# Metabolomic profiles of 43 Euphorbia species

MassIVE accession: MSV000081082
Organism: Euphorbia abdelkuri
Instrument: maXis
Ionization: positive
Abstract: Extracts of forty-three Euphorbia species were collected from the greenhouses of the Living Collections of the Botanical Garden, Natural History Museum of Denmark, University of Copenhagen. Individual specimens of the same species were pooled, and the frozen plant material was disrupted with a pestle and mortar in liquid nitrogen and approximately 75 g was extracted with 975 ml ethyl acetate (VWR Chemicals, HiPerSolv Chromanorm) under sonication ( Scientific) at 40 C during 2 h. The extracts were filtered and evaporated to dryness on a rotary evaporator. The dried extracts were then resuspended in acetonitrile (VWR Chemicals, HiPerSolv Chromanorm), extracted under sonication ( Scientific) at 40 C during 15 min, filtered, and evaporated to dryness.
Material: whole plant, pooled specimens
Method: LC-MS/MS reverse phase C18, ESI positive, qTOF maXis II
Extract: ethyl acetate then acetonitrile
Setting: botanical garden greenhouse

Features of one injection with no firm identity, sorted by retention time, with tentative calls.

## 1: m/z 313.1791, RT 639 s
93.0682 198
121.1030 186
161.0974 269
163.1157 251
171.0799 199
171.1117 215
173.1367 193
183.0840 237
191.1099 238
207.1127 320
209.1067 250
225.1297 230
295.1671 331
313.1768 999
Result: Best ion formula, uncertain: C20H25O3+. A better scan would help confirm this. Much of the strong signal is not assigned to this ion.

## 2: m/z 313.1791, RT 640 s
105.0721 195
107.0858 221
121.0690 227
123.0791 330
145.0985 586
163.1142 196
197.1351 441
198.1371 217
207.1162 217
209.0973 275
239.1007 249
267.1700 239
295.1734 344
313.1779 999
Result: Ion formula C20H25O3+; adduct and structure open. A better scan would help confirm this. Much of the strong signal is not assigned to this ion.

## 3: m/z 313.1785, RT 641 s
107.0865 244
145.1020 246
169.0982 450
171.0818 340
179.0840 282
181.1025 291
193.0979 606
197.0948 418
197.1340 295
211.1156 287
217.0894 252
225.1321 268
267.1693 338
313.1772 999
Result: Best ion formula, uncertain: C20H25O3+. Much of the strong signal is not assigned to this ion.

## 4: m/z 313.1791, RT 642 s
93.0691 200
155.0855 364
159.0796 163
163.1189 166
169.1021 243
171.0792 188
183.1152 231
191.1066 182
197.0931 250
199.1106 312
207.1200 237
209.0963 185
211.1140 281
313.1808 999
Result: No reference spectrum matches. No confident formula. Fragments with one fitting formula: 93.0691 C7H9+.

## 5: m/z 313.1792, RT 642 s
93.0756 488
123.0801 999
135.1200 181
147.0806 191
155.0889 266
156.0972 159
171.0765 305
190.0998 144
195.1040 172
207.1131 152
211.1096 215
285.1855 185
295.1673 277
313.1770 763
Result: Best ion formula, uncertain: C20H25O3+. A better scan would help confirm this.

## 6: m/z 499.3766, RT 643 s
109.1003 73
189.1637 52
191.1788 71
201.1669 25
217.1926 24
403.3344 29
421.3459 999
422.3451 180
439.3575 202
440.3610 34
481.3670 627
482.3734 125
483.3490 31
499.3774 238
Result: Best ion formula, uncertain: C32H51O4+. Another ion of the same compound would help confirm this.

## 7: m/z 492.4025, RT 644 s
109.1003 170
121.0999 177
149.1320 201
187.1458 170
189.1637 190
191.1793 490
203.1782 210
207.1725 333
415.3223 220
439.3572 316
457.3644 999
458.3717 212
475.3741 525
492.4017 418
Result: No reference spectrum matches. No confident formula. Neutral losses: NH3 to 475.3741, H2O + NH3 to 457.3644. Fragments with one fitting formula: 109.1003 C8H13+.

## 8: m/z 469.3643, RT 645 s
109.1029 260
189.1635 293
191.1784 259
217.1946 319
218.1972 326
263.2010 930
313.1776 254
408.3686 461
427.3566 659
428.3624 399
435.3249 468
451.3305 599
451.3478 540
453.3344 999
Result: Best ion formula, uncertain: C31H49O3+.

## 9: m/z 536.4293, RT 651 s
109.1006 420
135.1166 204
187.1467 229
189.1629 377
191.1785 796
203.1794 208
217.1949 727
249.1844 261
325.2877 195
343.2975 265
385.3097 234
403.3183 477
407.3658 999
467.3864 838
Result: [M+NH4]+ of C32H54O5; a weak lead is Aglaiabbreviatin F, CC(=O)OC1CCC2(C)C(CCC3(C)C2CCC2C(C(C)(O)CC=CC(C)(C)OO)CCC23C)C1(C)C or something close to it. Likely class: Prenol lipids. (p = 0.51).
Annotated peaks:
- 109.1006: C8H13+
- 135.1166: C10H15+
- 187.1467: C14H19+
- 189.1629: C14H21+
- 249.1844: C16H25O2+
- 343.2975: C24H39O+
- 403.3183: C26H43O3+
- 407.3658: C30H47+
Candidates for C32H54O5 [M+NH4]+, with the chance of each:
- Aglaiabbreviatin F, CC(=O)OC1CCC2(C)C(CCC3(C)C2CCC2C(C(C)(O)CC=CC(C)(C)OO)CCC23C)C1(C)C 33%
- something else 67%

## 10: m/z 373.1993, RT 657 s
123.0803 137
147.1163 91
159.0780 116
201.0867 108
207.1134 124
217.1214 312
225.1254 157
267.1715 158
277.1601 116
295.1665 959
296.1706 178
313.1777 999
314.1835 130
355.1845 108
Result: Likely formula C22H28O5 ([M+H]+, ion C22H29O5+). (p = 0.79).
Annotated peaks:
- 123.0803: C8H11O+
- 147.1163: C11H15+
- 217.1214: C14H17O2+
- 225.1254: C16H17O+
- 267.1715: C19H23O+
- 295.1665: C20H23O2+ (C2H6O3 lost)
- 313.1777: C20H25O3+ (C2H4O2 lost)

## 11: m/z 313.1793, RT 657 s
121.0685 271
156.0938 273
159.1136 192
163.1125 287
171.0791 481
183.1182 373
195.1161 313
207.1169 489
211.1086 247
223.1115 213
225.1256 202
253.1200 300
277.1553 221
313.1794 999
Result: Best ion formula, uncertain: C20H25O3+. A better scan would help confirm this.

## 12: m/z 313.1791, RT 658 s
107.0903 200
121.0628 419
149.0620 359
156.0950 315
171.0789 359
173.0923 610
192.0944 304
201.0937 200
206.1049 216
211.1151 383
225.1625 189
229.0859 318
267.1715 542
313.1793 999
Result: Best ion formula, uncertain: C20H25O3+. Much of the strong signal is not assigned to this ion.

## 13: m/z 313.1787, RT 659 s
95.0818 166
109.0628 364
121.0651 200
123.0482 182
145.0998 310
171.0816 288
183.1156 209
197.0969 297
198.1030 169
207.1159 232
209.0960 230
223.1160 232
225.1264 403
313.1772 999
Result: Ion formula C20H25O3+; adduct and structure open.

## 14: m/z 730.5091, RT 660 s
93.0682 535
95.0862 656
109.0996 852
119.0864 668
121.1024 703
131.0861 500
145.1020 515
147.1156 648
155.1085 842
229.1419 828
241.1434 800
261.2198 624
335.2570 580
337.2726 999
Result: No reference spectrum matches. No confident formula. Fragments with one fitting formula: 147.1156 C11H15+.

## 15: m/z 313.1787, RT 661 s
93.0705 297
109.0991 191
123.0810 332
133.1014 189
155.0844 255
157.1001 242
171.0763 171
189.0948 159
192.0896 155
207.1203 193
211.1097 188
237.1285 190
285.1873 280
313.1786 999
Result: Best ion formula, uncertain: C20H25O3+.
